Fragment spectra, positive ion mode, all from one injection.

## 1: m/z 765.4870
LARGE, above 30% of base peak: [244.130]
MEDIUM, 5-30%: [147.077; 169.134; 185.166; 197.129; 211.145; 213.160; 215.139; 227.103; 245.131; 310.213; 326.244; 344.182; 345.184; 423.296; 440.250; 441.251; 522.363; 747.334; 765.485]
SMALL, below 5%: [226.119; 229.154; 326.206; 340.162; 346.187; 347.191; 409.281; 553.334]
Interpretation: C37H65N8O9+; most likely C37H64N8O9 as [M+H]+. No structure assigned. (p = 0.74). RT 225 s.
Assigned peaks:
  147.077 C5H11N2O3+
  169.134 C9H17N2O+
  185.166 C10H21N2O+
  197.129 C10H17N2O2+
  211.145 C11H19N2O2+
  213.160 C11H21N2O2+
  226.119 C10H16N3O3+
  310.213 C16H28N3O3+
  765.485 precursor

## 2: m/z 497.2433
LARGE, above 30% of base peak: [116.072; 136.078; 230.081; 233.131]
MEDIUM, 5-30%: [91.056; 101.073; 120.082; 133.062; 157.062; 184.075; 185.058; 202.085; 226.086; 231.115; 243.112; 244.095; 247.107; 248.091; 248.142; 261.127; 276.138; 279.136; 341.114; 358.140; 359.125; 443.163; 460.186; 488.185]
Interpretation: Fragments with one fitting formula: 116.072 C5H10NO2+, 101.073 C4H9N2O+. RT 231 s.

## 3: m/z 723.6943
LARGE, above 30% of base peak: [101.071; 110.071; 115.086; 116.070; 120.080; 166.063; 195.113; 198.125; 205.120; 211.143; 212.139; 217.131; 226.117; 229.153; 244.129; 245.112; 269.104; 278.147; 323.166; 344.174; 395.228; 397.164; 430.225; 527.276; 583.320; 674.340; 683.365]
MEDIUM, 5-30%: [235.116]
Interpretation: Fragments with one fitting formula: 116.070 C5H10NO2+, 115.086 C5H11N2O+, 101.071 C4H9N2O+. RT 280 s.

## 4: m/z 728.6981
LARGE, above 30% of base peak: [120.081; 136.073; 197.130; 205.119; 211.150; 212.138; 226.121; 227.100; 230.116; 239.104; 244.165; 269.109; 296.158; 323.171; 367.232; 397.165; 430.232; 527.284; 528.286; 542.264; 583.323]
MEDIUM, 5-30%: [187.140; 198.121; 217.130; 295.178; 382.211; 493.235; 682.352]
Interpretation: Unassigned. RT 283 s.

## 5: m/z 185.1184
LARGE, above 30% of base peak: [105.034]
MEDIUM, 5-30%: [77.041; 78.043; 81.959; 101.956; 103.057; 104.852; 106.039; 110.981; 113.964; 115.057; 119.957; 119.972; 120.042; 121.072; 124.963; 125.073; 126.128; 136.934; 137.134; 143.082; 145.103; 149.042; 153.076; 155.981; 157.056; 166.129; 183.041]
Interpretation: Fragments with one fitting formula: 137.134 C10H17+. RT 346 s.

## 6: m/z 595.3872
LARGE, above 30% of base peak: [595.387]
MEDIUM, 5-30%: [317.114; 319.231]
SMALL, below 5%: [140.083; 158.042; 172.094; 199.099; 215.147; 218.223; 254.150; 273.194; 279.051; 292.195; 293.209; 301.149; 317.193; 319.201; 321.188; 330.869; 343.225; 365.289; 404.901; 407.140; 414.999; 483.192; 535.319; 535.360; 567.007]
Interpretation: Tentative composition C31H56NaO9+. Another ion of the same compound would help confirm this. RT 433 s.

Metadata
Source given for the study: environmental samples
Acquired on: maXis
Preparation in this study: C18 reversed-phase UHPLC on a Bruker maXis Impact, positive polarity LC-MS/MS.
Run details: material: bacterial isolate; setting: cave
Data set: Cave Bacteria Metabolic Profiling
